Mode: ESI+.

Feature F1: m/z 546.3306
  187.108 / 999 = C8H15N2O3+
  70.065 / 518 = C4H8N+
  86.096 / 303 = C5H12N+
  219.149 / 269 = C13H19N2O+
  120.081 / 232 = C8H10N+
  247.144 / 217 = C14H19N2O2+
  72.081 / 123 = C4H10N+
  188.111 / 75
  300.191 / 52 = C14H26N3O4+
  140.068 / 44
  466.290 / 43 = C24H40N3O6+ (C4H4N2 lost)
Assignment: C28H44N5O6+; most likely C28H43N5O6 as [M+H]+. No structure assigned. Class: Polypeptides. Confidence 0.89. RT 161 s.

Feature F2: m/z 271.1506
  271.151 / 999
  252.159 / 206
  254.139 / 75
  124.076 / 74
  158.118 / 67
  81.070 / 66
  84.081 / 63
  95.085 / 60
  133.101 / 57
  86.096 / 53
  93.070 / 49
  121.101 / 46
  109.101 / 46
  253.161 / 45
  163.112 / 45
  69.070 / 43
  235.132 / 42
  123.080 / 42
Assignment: Low-mass fragments fit 133.101 C10H13+, 121.101 C9H13+, 109.101 C8H13+, 95.085 C7H11+, 93.070 C7H9+, 81.070 C6H9+, 69.070 C5H9+. No formula scored well. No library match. RT 158 s.

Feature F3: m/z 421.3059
  421.306 / 999 = C24H41N2O4+ precursor
  292.227 / 988 = C18H30NO2+
  84.081 / 978 = C5H10N+
  130.086 / 383 = C6H12NO2+
  293.230 / 230
  70.065 / 152 = C4H8N+
  86.097 / 129 = C5H12N+
  274.216 / 113 = C18H28NO+
  233.079 / 107
  167.070 / 93 = C9H11O3+
  168.078 / 79
  81.070 / 63 = C6H9+
  376.283 / 52 = C23H38NO3+ (CH3NO lost)
  93.070 / 51 = C7H9+
  97.065 / 50 = C6H9O+
  107.049 / 48 = C7H7O+
  85.084 / 46
  55.055 / 46 = C4H7+
Assignment: Ion formula probably C24H41N2O4+. A better scan would help confirm this. Confidence 0.71. RT 161 s.

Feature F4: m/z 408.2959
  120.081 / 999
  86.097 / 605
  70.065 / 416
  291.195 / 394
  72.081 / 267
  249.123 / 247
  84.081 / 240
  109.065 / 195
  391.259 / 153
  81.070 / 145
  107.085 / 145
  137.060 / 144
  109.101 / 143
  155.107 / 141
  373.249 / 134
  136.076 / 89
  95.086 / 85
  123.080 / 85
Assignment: Low-mass fragments fit 155.107 C9H15O2+, 136.076 C8H10NO+, 120.081 C8H10N+, 109.101 C8H13+, 107.085 C8H11+, 95.086 C7H11+, 86.097 C5H12N+, 84.081 C5H10N+, 81.070 C6H9+, 72.081 C4H10N+, 70.065 C4H8N+. Candidate ion formulas, none certain: C20H42NO7+ (86% of fragment height). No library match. RT 154 s.

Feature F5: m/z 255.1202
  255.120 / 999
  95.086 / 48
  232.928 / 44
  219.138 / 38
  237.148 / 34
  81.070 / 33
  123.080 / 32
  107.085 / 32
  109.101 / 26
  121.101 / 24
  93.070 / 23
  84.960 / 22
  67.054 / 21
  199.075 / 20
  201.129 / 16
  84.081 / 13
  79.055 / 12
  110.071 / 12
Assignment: Low-mass fragments fit 109.101 C8H13+, 95.086 C7H11+, 93.070 C7H9+, 84.081 C5H10N+, 81.070 C6H9+, 79.055 C6H7+, 67.054 C5H7+. No formula scored well. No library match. RT 160 s.

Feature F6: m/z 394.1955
  201.123 / 999 = C9H17N2O3+
  120.081 / 952 = C8H10N+
  86.096 / 704 = C5H12N+
  235.108 / 568 = C12H15N2O3+
  72.081 / 210 = C4H10N+
  70.065 / 184 = C4H8N+
  95.049 / 173 = C6H7O+
  263.102 / 166 = C13H15N2O4+
  95.086 / 159 = C7H11+
  166.086 / 143 = C9H12NO2+
  81.070 / 135 = C6H9+
  313.152 / 133 = C15H23NO6+•
  109.101 / 131 = C8H13+
  217.098 / 130 = C12H13N2O2+
  116.071 / 127 = C5H10NO2+
  132.102 / 123 = C6H14NO2+
  376.217 / 118
  84.081 / 117 = C5H10N+
Assignment: C19H28N3O6+; most likely C19H27N3O6 as [M+H]+. No structure assigned. Class: Polypeptides. Confidence 0.95. RT 150 s.
Ranked candidates for C19H27N3O6 [M+H]+: 17% Asp-Phe-Ile, CCC(C)C(NC(=O)C(Cc1ccccc1)NC(=O)C(N)CC(=O)O)C(=O)O | 4% Asp-Ile-Phe, CCC(C)C(NC(=O)C(N)CC(=O)O)C(=O)NC(Cc1ccccc1)C(=O)O | 79% something else

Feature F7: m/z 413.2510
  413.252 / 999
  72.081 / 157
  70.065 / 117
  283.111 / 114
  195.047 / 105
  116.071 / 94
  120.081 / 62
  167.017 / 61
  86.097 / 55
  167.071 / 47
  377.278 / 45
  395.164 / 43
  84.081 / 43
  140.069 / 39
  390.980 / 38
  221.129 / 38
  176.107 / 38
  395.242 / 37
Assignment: Precursor loses H2O to 395.242. Low-mass fragments fit 120.081 C8H10N+, 116.071 C5H10NO2+, 86.097 C5H12N+, 84.081 C5H10N+, 72.081 C4H10N+, 70.065 C4H8N+. No formula scored well. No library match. RT 157 s.

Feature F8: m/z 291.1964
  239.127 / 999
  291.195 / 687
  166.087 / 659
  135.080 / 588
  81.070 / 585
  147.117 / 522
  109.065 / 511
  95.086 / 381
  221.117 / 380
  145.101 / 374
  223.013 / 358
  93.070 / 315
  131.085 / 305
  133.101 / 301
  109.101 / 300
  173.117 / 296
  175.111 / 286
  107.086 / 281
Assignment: Low-mass fragments fit 147.117 C11H15+, 145.101 C11H13+, 133.101 C10H13+, 131.085 C10H11+, 109.101 C8H13+, 107.086 C8H11+, 95.086 C7H11+, 93.070 C7H9+, 81.070 C6H9+. No formula scored well. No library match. RT 149 s.

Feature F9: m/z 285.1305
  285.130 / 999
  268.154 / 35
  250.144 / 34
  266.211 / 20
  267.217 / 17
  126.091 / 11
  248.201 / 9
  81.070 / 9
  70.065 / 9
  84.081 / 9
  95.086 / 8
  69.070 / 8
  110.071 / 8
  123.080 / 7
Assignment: Low-mass fragments fit 95.086 C7H11+, 84.081 C5H10N+, 81.070 C6H9+, 70.065 C4H8N+, 69.070 C5H9+. No formula scored well. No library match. RT 155 s.

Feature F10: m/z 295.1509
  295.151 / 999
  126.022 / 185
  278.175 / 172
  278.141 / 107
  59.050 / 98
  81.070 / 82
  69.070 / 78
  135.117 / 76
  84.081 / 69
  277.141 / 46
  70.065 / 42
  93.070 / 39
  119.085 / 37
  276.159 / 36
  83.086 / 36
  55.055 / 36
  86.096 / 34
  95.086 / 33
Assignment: Precursor loses H2O to 277.141. Low-mass fragments fit 135.117 C10H15+, 119.085 C9H11+, 95.086 C7H11+, 93.070 C7H9+, 86.096 C5H12N+, 84.081 C5H10N+, 83.086 C6H11+, 81.070 C6H9+, 70.065 C4H8N+, 69.070 C5H9+, 59.050 C3H7O+, 55.055 C4H7+. No formula scored well. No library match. RT 154 s.

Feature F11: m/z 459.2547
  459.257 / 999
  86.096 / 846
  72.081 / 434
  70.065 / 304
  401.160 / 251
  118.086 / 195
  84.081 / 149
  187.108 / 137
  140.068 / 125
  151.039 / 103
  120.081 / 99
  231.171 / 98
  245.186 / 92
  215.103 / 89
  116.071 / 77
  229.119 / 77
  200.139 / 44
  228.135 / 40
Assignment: Low-mass fragments fit 120.081 C8H10N+, 118.086 C5H12NO2+, 116.071 C5H10NO2+, 86.096 C5H12N+, 84.081 C5H10N+, 72.081 C4H10N+, 70.065 C4H8N+. No formula scored well. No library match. RT 150 s.

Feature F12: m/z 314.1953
  314.196 / 999 = C16H28NO5+ precursor
  149.060 / 397 = C9H9O2+
  84.081 / 370
  70.065 / 269
  254.175 / 226 = C14H24NO3+ (C2H4O2 lost)
  112.112 / 152
  110.097 / 134
  271.201 / 128
  58.066 / 103
  86.096 / 102
  296.185 / 93 = C16H26NO4+ (H2O lost)
  199.108 / 86
  173.128 / 72
  130.086 / 72
  105.033 / 69 = C7H5O+
  127.123 / 48
  156.102 / 48 = C8H14NO2+
  154.086 / 47 = C8H12NO2+
Assignment: Ion formula probably C16H28NO5+. The call may need more than this one scan. Confidence 0.63. RT 156 s.

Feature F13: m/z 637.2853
  452.217 / 999 = C25H30N3O5+
  166.086 / 826 = C9H12NO2+
  311.139 / 803 = C18H19N2O3+
  207.065 / 703 = C11H11O4+
  86.096 / 664 = C5H12N+
  164.071 / 502 = C9H10NO2+
  70.065 / 489 = C4H8N+
  175.039 / 450 = C10H7O3+
  140.071 / 406 = C7H10NO2+
  181.049 / 373 = C9H9O4+
  337.118 / 344 = C19H17N2O4+
  339.135 / 228 = C19H19N2O4+
  72.081 / 226 = C4H10N+
  385.139 / 221 = C20H21N2O6+
  313.153 / 217 = C18H21N2O3+
  307.164 / 214 = C16H23N2O4+
  287.139 / 206 = C16H19N2O3+
  312.146 / 205 = C15H22NO6+
Assignment: C33H41N4O9+; most likely C33H40N4O9 as [M+H]+. No structure assigned. Confidence 0.88. RT 157 s.

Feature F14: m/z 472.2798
  86.097 / 999 = C5H12N+
  243.134 / 353 = C11H19N2O4+
  236.128 / 350 = C13H18NO3+
  72.081 / 316 = C4H10N+
  70.065 / 279 = C4H8N+
  215.139 / 258 = C10H19N2O3+
  472.280 / 232 = C26H38N3O5+ precursor
  231.170 / 181 = C11H23N2O3+
  84.081 / 125 = C5H10N+
  229.154 / 119 = C11H21N2O3+
  229.119 / 95 = C10H17N2O4+
  137.059 / 93 = C8H9O2+
  201.124 / 82 = C9H17N2O3+
  116.071 / 82 = C5H10NO2+
  197.129 / 68 = C10H17N2O2+
  245.186 / 66 = C12H25N2O3+
  185.165 / 60 = C10H21N2O+
  102.055 / 52 = C4H8NO2+
Assignment: Ion formula probably C26H38N3O5+. Class: Phenols. A better scan would help confirm this. Confidence 0.87. RT 151 s.

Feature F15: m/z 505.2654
  229.155 / 999 = C11H21N2O3+
  70.065 / 879 = C4H8N+
  120.081 / 505 = C8H10N+
  86.097 / 234 = C5H12N+
  251.091 / 166 = C13H15O5+
  173.092 / 157 = C7H13N2O3+
  230.158 / 100
  72.081 / 65 = C4H10N+
  84.081 / 65 = C5H10N+
  249.123 / 62 = C13H17N2O3+
  102.055 / 57 = C4H8NO2+
  162.055 / 57 = C9H8NO2+
  277.118 / 54 = C14H17N2O4+
  263.139 / 51 = C14H19N2O3+
  121.084 / 44
  190.050 / 43 = C10H8NO3+
Assignment: C25H37N4O7+; most likely C25H36N4O7 as [M+H]+. No structure assigned. Confidence 0.79. RT 149 s.

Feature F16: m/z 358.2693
  86.097 / 999 = C5H12N+
  199.180 / 463 = C11H23N2O+
  84.081 / 177 = C5H10N+
  227.176 / 155 = C12H23N2O2+
  137.060 / 97 = C8H9O2+
  70.065 / 67 = C4H8N+
  245.186 / 65 = C12H25N2O3+
  200.184 / 62
  254.175 / 54 = C14H24NO3+
  72.081 / 52 = C4H10N+
  69.070 / 50 = C5H9+
  81.070 / 50 = C6H9+
  116.070 / 48 = C5H10NO2+
  95.085 / 46 = C7H11+
  129.102 / 44 = C6H13N2O+
  133.101 / 44 = C10H13+
  93.070 / 43 = C7H9+
  109.101 / 42 = C8H13+
Assignment: C18H36N3O4+; most likely C18H35N3O4 as [M+H]+. No structure assigned. Confidence 0.94. RT 153 s.
Ranked candidates for C18H35N3O4 [M+H]+: 15% Leu-leu-leu, CC(C)CC(N)C(=O)NC(CC(C)C)C(=O)NC(CC(C)C)C(=O)O | 4% Ile-Ile-Ile, CCC(C)C(N)C(=O)NC(C(=O)NC(C(=O)O)C(C)CC)C(C)CC | 81% something else

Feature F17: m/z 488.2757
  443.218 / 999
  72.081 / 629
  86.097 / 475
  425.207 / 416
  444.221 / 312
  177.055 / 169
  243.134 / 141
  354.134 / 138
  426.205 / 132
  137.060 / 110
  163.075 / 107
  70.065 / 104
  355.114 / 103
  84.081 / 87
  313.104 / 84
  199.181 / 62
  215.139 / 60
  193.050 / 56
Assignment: Precursor loses C2H7N to 443.218. Low-mass fragments fit 86.097 C5H12N+, 84.081 C5H10N+, 72.081 C4H10N+, 70.065 C4H8N+. No formula scored well. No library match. RT 160 s.

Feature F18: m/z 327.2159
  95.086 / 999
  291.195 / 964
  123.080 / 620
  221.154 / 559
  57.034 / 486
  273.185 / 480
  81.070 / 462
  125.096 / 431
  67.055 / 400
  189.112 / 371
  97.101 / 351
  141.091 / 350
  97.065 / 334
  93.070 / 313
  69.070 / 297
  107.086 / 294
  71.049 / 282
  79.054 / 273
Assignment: Precursor loses 2 H2O to 291.195, 3 H2O to 273.185. Low-mass fragments fit 107.086 C8H11+, 97.101 C7H13+, 95.086 C7H11+, 93.070 C7H9+, 81.070 C6H9+, 79.054 C6H7+, 71.049 C4H7O+, 69.070 C5H9+, 67.055 C5H7+, 57.034 C3H5O+. No formula scored well. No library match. RT 155 s.

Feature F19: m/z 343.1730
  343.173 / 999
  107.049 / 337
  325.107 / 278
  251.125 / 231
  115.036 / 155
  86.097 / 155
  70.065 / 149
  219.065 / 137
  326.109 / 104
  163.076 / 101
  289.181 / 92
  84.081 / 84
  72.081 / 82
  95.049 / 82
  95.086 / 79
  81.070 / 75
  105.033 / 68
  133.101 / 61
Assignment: Low-mass fragments fit 133.101 C10H13+, 95.086 C7H11+, 86.097 C5H12N+, 84.081 C5H10N+, 81.070 C6H9+, 72.081 C4H10N+, 70.065 C4H8N+. No formula scored well. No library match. RT 158 s.

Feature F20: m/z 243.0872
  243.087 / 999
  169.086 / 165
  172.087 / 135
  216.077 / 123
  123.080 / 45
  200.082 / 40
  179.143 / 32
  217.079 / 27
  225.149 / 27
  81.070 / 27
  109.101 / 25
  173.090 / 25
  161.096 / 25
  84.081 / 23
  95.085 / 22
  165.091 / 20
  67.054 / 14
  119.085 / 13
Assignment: Ion formula C12H11N4O2+; adduct and structure open. RT 162 s.

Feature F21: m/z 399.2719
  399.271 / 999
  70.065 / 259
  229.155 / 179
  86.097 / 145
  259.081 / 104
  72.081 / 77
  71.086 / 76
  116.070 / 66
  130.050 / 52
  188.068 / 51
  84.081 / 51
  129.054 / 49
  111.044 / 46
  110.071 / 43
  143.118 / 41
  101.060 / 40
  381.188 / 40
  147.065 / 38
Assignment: Low-mass fragments fit 130.050 C5H8NO3+, 116.070 C5H10NO2+, 86.097 C5H12N+, 84.081 C5H10N+, 72.081 C4H10N+, 71.086 C5H11+, 70.065 C4H8N+. No formula scored well. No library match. RT 151 s.

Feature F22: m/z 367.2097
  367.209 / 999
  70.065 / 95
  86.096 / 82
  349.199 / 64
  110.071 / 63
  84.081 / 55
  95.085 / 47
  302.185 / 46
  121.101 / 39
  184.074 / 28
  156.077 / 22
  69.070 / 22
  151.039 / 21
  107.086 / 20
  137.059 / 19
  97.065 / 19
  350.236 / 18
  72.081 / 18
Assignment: Precursor loses H2O to 349.199. Low-mass fragments fit 121.101 C9H13+, 107.086 C8H11+, 95.085 C7H11+, 86.096 C5H12N+, 84.081 C5H10N+, 72.081 C4H10N+, 70.065 C4H8N+, 69.070 C5H9+. Candidate ion formulas, none certain: C19H28N4NaO2+ (96% of fragment height). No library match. RT 161 s.

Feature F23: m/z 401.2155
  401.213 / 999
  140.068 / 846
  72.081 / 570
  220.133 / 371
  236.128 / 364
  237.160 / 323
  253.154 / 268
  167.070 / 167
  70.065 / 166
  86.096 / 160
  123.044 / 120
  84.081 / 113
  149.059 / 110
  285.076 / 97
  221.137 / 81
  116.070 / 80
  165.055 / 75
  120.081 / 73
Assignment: Low-mass fragments fit 120.081 C8H10N+, 116.070 C5H10NO2+, 86.096 C5H12N+, 84.081 C5H10N+, 72.081 C4H10N+, 70.065 C4H8N+. No formula scored well. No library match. RT 156 s.

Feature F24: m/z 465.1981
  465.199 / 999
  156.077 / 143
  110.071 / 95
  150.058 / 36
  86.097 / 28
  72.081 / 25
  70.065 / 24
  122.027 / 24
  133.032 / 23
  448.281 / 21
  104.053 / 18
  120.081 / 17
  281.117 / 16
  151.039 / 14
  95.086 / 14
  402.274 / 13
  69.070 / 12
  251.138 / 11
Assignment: Ion formula C24H30N2NaO6+; adduct and structure open. Another ion of the same compound would help confirm this. RT 159 s.

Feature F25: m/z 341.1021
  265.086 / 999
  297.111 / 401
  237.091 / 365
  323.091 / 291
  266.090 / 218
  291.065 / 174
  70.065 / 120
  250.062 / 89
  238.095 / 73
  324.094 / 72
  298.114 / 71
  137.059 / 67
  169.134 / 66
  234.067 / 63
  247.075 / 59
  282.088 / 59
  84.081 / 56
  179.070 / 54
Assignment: Precursor loses H2O to 323.091, CO2 to 297.111. Low-mass fragments fit 169.134 C9H17N2O+, 84.081 C5H10N+, 70.065 C4H8N+. Candidate ion formulas, none certain: C12H17N6O4S+ (93% of fragment height). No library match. RT 152 s.

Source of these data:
Organism: Mus musculus
Mass spectrometer: Q Exactive
Sample: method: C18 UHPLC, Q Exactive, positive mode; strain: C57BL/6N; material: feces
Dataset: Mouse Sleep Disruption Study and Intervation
